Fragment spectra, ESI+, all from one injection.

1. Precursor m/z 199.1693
[81.0701, 688][C6H9+] [83.0857, 857][C6H11+] [93.0700, 406][C7H9+] [95.0856, 461][C7H11+] [97.0649, 353][C6H9O+] [97.1013, 664][C7H13+] [107.0856, 745][C8H11+ loss of C4H12O2] [111.0805, 309][C7H11O+ loss of C5H12O] [121.1013, 560][C9H13+ loss of C3H10O2] [125.0962, 245][C8H13O+ loss of C4H10O] [139.0754, 233] [163.1483, 1000][C12H19+ loss of 2 H2O] [164.1516, 318] [181.1588, 332][C12H21O+ loss of H2O]
What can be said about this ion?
Tentatively 5-Dodecanolide, CCCCCCCC1CCCC(=O)O1 (C12H22O2, [M+H]+). (p = 0.69). Retention time: 6.6 min.
Chance of each structure for C12H22O2 [M+H]+: 5-Dodecanolide, CCCCCCCC1CCCC(=O)O1 69%; gamma-Dodecalactone, CCCCCCCCC1CCC(=O)O1 5%; 7-Hexyloxepan-2-one, CCCCCCC1CCCCC(=O)O1 5%; something else 21%

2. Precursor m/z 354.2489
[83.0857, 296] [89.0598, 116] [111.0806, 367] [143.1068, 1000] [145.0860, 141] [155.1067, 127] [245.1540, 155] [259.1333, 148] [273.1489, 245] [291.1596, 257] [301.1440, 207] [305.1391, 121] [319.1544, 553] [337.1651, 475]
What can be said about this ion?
Ion C16H36NO7+, likely [M+NH4]+ of C16H32O7; structure open. Some main peaks are unassigned, so the spectrum may be mixed. Retention time: 6.7 min.

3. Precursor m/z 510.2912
[81.0701, 115][C6H9+] [91.0544, 297][C7H7+] [95.0493, 104][C6H7O+] [129.0699, 101][C10H9+] [133.1013, 156][C10H13+] [147.1170, 224][C11H15+] [157.1014, 321][C12H13+] [159.1171, 128][C12H15+] [175.1119, 449][C12H15O+] [177.1276, 196][C12H17O+] [193.1224, 111][C12H17O2+] [249.1483, 140][C15H21O3+] [267.1595, 1000][C15H23O4+] [475.1924, 99]
Best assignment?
Ion formula probably C23H44NO11+. (p = 0.75). Retention time: 6.7 min.

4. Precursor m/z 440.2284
[299.1644, 156][C19H23O3+] [327.1594, 228][C20H23O4+] [341.1753, 157][C21H25O4+ loss of CH9NO4] [345.1331, 159][C19H21O6+ loss of C3H13NO2] [345.1702, 199][C20H25O5+ loss of C2H9NO3] [359.1484, 172][C20H23O6+ loss of C2H11NO2] [359.1860, 250][C21H27O5+ loss of CH7NO3] [373.1658, 202][C21H25O6+ loss of CH9NO2] [387.1799, 287][C22H27O6+ loss of 2 H2O + NH3] [391.1762, 166][C21H27O7+ loss of CH7NO] [405.1521, 243] [405.1914, 480][C22H29O7+ loss of H2O + NH3] [408.2310, 1000] [423.2023, 222][C22H31O8+ loss of NH3]
What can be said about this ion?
Ion C22H34NO8+, likely [M+NH4]+ of C22H30O8; structure open. (p = 0.95). Retention time: 6.7 min.

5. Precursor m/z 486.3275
[83.0857, 199][C6H11+] [87.0442, 53][C4H7O2+] [89.0599, 233][C4H9O2+] [103.0390, 47][C4H7O3+] [111.0806, 232][C7H11O+] [133.0860, 197][C6H13O3+] [141.0911, 91][C8H13O2+] [143.1068, 730][C8H15O2+] [155.1068, 132][C9H15O2+] [236.1499, 56][C10H22NO5+] [327.2016, 126][C14H31O8+] [373.1655, 53] [451.1983, 71] [454.2804, 1000]
Annotation?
Ion C22H48NO10+, likely [M+NH4]+ of C22H44O10; structure open. This scan alone may not settle the call. (p = 0.93). Retention time: 6.7 min.

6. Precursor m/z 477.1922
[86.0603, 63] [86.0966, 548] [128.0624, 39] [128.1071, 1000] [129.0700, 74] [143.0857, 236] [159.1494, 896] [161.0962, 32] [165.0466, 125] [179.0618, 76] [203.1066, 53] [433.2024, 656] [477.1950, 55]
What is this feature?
Precursor loses CO2 to 433.2024. Low-mass fragments fit 159.1494 C8H19N2O+, 143.0857 C11H11+, 129.0700 C10H9+, 128.1071 C7H14NO+, 86.0966 C5H12N+, 86.0603 C4H8NO+. Often a marker: 86.0966 (leucine or isoleucine immonium); isomers are possible. Retention time: 6.8 min.

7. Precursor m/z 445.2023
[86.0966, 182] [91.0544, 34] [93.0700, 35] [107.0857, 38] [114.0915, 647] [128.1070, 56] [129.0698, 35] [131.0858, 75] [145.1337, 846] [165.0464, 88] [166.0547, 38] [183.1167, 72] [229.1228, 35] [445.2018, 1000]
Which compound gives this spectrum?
Low-mass fragments fit 145.1337 C7H17N2O+, 131.0858 C10H11+, 128.1070 C7H14NO+, 114.0915 C6H12NO+, 86.0966 C5H12N+. Often a marker: 86.0966 (leucine or isoleucine immonium); isomers are possible. Retention time: 6.9 min.

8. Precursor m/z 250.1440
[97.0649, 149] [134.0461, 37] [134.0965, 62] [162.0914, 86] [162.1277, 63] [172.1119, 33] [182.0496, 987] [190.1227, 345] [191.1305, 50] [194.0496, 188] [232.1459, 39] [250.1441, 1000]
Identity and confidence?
Ion formula C14H20NO3+; adduct and structure open. Retention time: 6.9 min.

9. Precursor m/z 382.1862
[95.0856, 426][C7H11+] [107.0260, 276] [276.1593, 317][C16H22NO3+] [287.1278, 353][C17H19O4+ loss of C2H9NO3] [301.1434, 364][C18H21O4+ loss of CH7NO3] [301.1797, 454] [319.1538, 521][C18H23O5+ loss of CH5NO2] [319.1907, 309] [329.1748, 573] [333.1331, 362][C18H21O6+ loss of CH7NO] [347.1483, 800][C19H23O6+ loss of H2O + NH3] [347.1857, 1000] [365.1591, 950][C19H25O7+ loss of NH3] [365.1971, 498]
What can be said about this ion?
Ion formula C19H28NO7+; adduct and structure open. (p = 0.97). Retention time: 6.9 min.

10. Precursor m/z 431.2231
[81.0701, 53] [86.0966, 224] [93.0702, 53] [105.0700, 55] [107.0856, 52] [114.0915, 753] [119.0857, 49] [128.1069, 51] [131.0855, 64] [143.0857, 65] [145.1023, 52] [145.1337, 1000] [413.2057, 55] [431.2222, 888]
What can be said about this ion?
Low-mass fragments fit 145.1337 C7H17N2O+, 143.0857 C11H11+, 131.0855 C10H11+, 128.1069 C7H14NO+, 114.0915 C6H12NO+, 107.0856 C8H11+, 105.0700 C8H9+, 93.0702 C7H9+, 86.0966 C5H12N+, 81.0701 C6H9+. Often a marker: 86.0966 (leucine or isoleucine immonium); isomers are possible. Retention time: 7.0 min.

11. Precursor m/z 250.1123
[81.0701, 37] [95.0856, 34] [134.0462, 35] [182.0497, 1000][C6H8N5S+ loss of C5H8] [187.1062, 46] [190.1215, 42] [194.0497, 199][C7H8N5S+ loss of C4H8] [250.1124, 590][precursor]
What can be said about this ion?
Tentatively N-(3-methylbut-2-enyl)-2-methylsulfanyl-7H-purin-6-amine, CSc1nc(NCC=C(C)C)c2[nH]cnc2n1 (C11H15N5S, [M+H]+). (p = 0.59). Retention time: 7.0 min.
Chance of each structure for C11H15N5S [M+H]+: N-(3-methylbut-2-enyl)-2-methylsulfanyl-7H-purin-6-amine, CSc1nc(NCC=C(C)C)c2[nH]cnc2n1 59%; something else 41%

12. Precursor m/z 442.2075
[89.0599, 297][C4H9O2+] [99.0442, 523][C5H7O2+] [117.0548, 1000][C5H9O3+] [117.0912, 326][C6H13O2+] [123.0806, 248][C8H11O+] [183.1019, 301][C10H15O3+] [329.1387, 207][C19H21O5+] [347.1497, 318][C19H23O6+ loss of C2H9NO3] [361.1651, 201][C20H25O6+ loss of CH7NO3] [375.1441, 251][C20H23O7+ loss of CH9NO2] [375.1822, 208] [393.1551, 286][C20H25O8+ loss of CH7NO] [407.1703, 387][C21H27O8+ loss of H2O + NH3] [407.2092, 265]
Best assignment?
Ion formula probably C21H32NO9+. (p = 0.81). Retention time: 7.0 min.

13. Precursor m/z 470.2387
[107.0857, 473][C8H11+] [183.1381, 817][C11H19O2+] [215.1644, 953][C12H23O3+] [297.1502, 499] [343.1538, 499][C20H23O5+] [357.1704, 643][C21H25O5+] [375.1840, 516] [385.1635, 446] [389.2012, 442] [403.1785, 701] [417.1899, 731] [421.1472, 464] [421.1960, 528] [435.2063, 1000]
What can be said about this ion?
Ion C23H36NO9+, likely [M+NH4]+ of C23H32O9; structure open. (p = 0.92). Retention time: 7.1 min.

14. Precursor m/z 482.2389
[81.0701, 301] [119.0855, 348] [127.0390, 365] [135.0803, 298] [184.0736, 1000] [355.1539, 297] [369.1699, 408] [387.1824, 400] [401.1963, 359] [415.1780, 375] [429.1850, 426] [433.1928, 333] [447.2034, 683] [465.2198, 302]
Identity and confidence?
Low-mass fragments fit 135.0803 C9H11O+, 127.0390 C6H7O3+, 119.0855 C9H11+, 81.0701 C6H9+. Retention time: 7.1 min.

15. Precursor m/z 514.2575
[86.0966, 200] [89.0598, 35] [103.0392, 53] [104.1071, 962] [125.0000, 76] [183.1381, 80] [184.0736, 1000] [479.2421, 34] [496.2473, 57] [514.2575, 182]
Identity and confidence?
Candidate ion formulas, none certain: C25H41NO8P+ (score 0.80, explains 88%). The first would be C25H40NO8P as [M+H]+. If C25H41NO8P+: peaks explained: 496.2473 C25H39NO7P+, 184.0736 C5H15NO4P+, 183.1381 C11H19O2+, 125.0000 C2H6O4P+, 104.1071 C5H14NO+, 103.0392 C4H7O3+, 86.0966 C5H12N+. Retention time: 7.1 min.

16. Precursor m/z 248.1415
[77.0155, 94][C3H6Cl+] [81.0701, 118][C6H9+] [93.0700, 93][C7H9+] [95.0856, 70][C7H11+] [105.0103, 1000][C4H6ClO+] [115.0390, 128] [149.1327, 100][C11H17+ loss of CH6ClNO2] [185.1093, 306][C11H18Cl+ loss of CH5NO2] [195.0937, 159][C12H16Cl+ loss of 2 H2O + NH3] [203.1199, 69][C11H20ClO+ loss of CH3NO] [213.1044, 75][C12H18ClO+ loss of H2O + NH3] [216.1022, 98] [231.1151, 117][C12H20ClO2+ loss of NH3] [248.1435, 99][precursor]
Annotation?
Ion formula probably C12H23ClNO2+. (p = 0.75). Retention time: 7.2 min.

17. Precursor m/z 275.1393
[138.0551, 341][C7H8NO2+] [138.0914, 177][C8H12NO+] [140.0707, 156][C7H10NO2+] [202.0864, 110][C12H12NO2+ loss of C3H7NO] [202.1234, 63][C13H16NO+ loss of C2H3NO2] [215.1070, 77][C14H15O2+ loss of CH4N2O] [215.1429, 188] [229.1358, 252] [229.1711, 93] [230.1182, 217][C14H16NO2+ loss of CH3NO] [247.1808, 470] [257.1214, 66] [258.1128, 1000][C15H16NO3+ loss of NH3] [275.1373, 319][precursor]
Annotation?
Ion C15H19N2O3+, likely [M+H]+ of C15H18N2O3; structure open. (p = 0.82). Retention time: 7.2 min.

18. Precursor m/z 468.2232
[107.0855, 429][C8H11+] [327.1594, 449][C20H23O4+] [355.1539, 652][C21H23O5+] [373.1646, 572][C21H25O6+ loss of C2H9NO3] [383.1462, 499] [387.1772, 476] [401.1562, 922] [405.1892, 476] [415.1668, 575] [415.2229, 405] [419.1683, 869] [433.1778, 1000] [433.2281, 530] [451.1949, 544]
Annotation?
Ion C23H34NO9+, likely [M+NH4]+ of C23H30O9; structure open. (p = 0.94). Retention time: 7.2 min.

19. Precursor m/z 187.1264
[83.0857, 195][C6H11+] [88.0216, 1000][C3H6NS+ loss of C6H13N] [105.0481, 37] [109.1013, 88][C8H13+ loss of CH6N2S] [142.0686, 50][C7H12NS+ loss of C2H7N] [187.1264, 540][precursor]
Annotation?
[M+H]+ of C9H18N2S, probably 3-cyclohexyl-1,1-dimethylthiourea, CN(C)C(=S)NC1CCCCC1. (p = 0.75). Retention time: 7.2 min.
Chance of each structure for C9H18N2S [M+H]+: 3-cyclohexyl-1,1-dimethylthiourea, CN(C)C(=S)NC1CCCCC1 75%; something else 25%

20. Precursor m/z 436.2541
[83.0493, 59][C5H7O+] [101.0599, 232][C5H9O2+] [111.0442, 477][C6H7O2+] [129.0547, 595][C6H9O3+] [147.0653, 431][C6H11O4+] [183.1020, 164][C10H15O3+] [201.1122, 1000][C10H17O4+] [329.1598, 125] [355.1912, 58] [373.1595, 54] [383.1852, 61] [401.1569, 65] [401.2007, 109] [419.2160, 83]
Which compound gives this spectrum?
[M+NH4]+ of C20H34O9, probably (AA-BD)2 linear, O=C(O)CCCCC(=O)OCCCCOC(=O)CCCCC(=O)OCCCCO. Likely class: Hydroxy acids and derivatives. (p = 0.79). Retention time: 7.3 min.
Chance of each structure for C20H34O9 [M+NH4]+: (AA-BD)2 linear, O=C(O)CCCCC(=O)OCCCCOC(=O)CCCCC(=O)OCCCCO 79%; something else 21%

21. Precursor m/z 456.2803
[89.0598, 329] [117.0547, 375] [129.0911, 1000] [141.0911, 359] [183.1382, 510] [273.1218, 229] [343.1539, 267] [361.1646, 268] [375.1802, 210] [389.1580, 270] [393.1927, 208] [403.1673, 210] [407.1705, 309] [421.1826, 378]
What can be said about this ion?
Ion formula C20H42NO10+; adduct and structure open. This scan alone may not settle the call. Retention time: 7.3 min.

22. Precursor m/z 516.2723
[86.0966, 204][C5H12N+] [104.1071, 942][C5H14NO+] [125.0000, 86][C2H6O4P+] [184.0735, 1000][C5H15NO4P+] [319.1909, 31] [498.2606, 69][C25H41NO7P+ loss of H2O] [516.2716, 197][precursor]
What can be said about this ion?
Tentatively the lipid LPC 17:5;O (C25H42NO8P, [M+H]+). (p = 0.75). Retention time: 7.3 min.

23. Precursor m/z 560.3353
[95.0493, 27][C6H7O+] [107.0859, 26][C8H11+] [109.0649, 30][C7H9O+] [110.0967, 27][C7H12N+] [138.0918, 27][C8H12NO+] [147.1172, 26][C11H15+] [156.1022, 85][C8H14NO2+] [184.0735, 31][C5H15NO4P+] [450.2775, 52][C25H41NO4P+] [468.2885, 66][C25H43NO5P+ loss of C3H8O3] [486.2988, 128][C25H45NO6P+ loss of C3H6O2] [524.3145, 75][C28H47NO6P+ loss of 2 H2O] [542.3255, 134][C28H49NO7P+ loss of H2O] [560.3359, 1000][precursor]
Identity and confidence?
Tentatively the lipid LPC 20:4;O (C28H50NO8P, [M+H]+). This spectrum alone may not be enough to confirm it. (p = 0.52). Retention time: 7.3 min.

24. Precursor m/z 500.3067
[89.0599, 409][C4H9O2+] [97.0650, 140][C6H9O+] [99.0442, 142][C5H7O2+] [109.0649, 93][C7H9O+] [117.0548, 406][C5H9O3+] [121.1014, 94][C9H13+] [129.0911, 1000][C7H13O2+] [133.0860, 374][C6H13O3+] [135.0806, 92][C9H11O+] [141.0911, 350][C8H13O2+] [183.1381, 831][C11H19O2+] [311.2583, 191][C19H35O3+] [433.1866, 137] [465.2183, 94]
What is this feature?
Ion C22H46NO11+, likely [M+NH4]+ of C22H42O11; structure open. This scan alone may not settle the call. (p = 0.88). Retention time: 7.4 min.

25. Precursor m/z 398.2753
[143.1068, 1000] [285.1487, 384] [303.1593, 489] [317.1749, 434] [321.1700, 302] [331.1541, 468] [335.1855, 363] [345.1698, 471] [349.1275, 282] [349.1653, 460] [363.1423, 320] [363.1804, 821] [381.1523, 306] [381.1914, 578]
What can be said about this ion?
Ion formula C18H40NO8+; adduct and structure open. This scan alone may not settle the call. Some main peaks are unassigned, so the spectrum may be mixed. Retention time: 7.4 min.

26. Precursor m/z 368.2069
[230.0815, 201] [262.1075, 246] [273.1487, 235][C17H21O3+ loss of C2H9NO3] [276.1234, 234] [287.1642, 303][C18H23O3+ loss of CH7NO3] [304.1189, 345] [305.1750, 289][C18H25O4+ loss of CH5NO2] [308.1496, 469][C16H22NO5+ loss of C3H8O] [315.1592, 246][C19H23O4+ loss of 2 H2O + NH3] [319.1544, 253][C18H23O5+ loss of CH7NO] [333.1698, 652][C19H25O5+ loss of H2O + NH3] [336.1445, 1000] [351.1431, 214] [351.1808, 486][C19H27O6+ loss of NH3]
What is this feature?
Ion formula C19H30NO6+; adduct and structure open. (p = 0.99). Retention time: 7.4 min.

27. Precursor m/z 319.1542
[95.0493, 392][C6H7O+] [107.0857, 297][C8H11+] [109.0649, 325][C7H9O+] [155.0705, 521][C8H11O3+] [157.1015, 289][C12H13+] [167.0709, 354][C9H11O3+] [199.1121, 298][C14H15O+] [213.1271, 278][C15H17O+] [241.1230, 320][C16H17O2+ loss of C2H6O3] [259.1323, 350][C16H19O3+ loss of C2H4O2] [273.1489, 379][C17H21O3+ loss of CH2O2] [301.1475, 546] [301.1813, 343] [319.1544, 1000][precursor]
What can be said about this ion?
Ion formula C18H23O5+; adduct and structure open. (p = 1.00). Retention time: 7.4 min.

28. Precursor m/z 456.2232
[83.0857, 97][C6H11+] [89.0599, 401][C4H9O2+] [97.1013, 360][C7H13+] [107.0856, 109][C8H11+] [125.0962, 667][C8H13O+] [133.0860, 284][C6H13O3+] [157.1225, 1000][C9H17O2+] [169.1225, 156][C10H17O2+] [283.1748, 250][C12H27O7+] [361.1651, 90][C20H25O6+ loss of C2H9NO3] [389.1554, 94] [407.1684, 102] [421.1813, 119] [439.1986, 81]
Best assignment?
Ion C22H34NO9+, likely [M+NH4]+ of C22H30O9; structure open. (p = 0.89). Retention time: 7.4 min.

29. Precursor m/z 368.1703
[262.1077, 175][C14H16NO4+] [273.1485, 258][C17H21O3+ loss of CH5NO4] [276.1232, 203][C15H18NO4+ loss of C3H8O3] [287.1643, 308] [301.1433, 202] [304.1182, 359][C16H18NO5+ loss of C2H8O2] [305.1749, 336] [308.1497, 417][C16H22NO5+ loss of C2H4O2] [315.1591, 282] [319.1541, 264] [333.1697, 671] [336.1446, 1000][C17H22NO6+ loss of CH4O] [351.1428, 249] [351.1806, 534]
Identity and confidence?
Ion C18H26NO7+, likely [M+H]+ of C18H25NO7; structure open. (p = 0.84). Retention time: 7.4 min.

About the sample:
Source given for the study: Ocean Environmental Samples
Acquired on: Q Exactive
Method: Q Exactive
Title: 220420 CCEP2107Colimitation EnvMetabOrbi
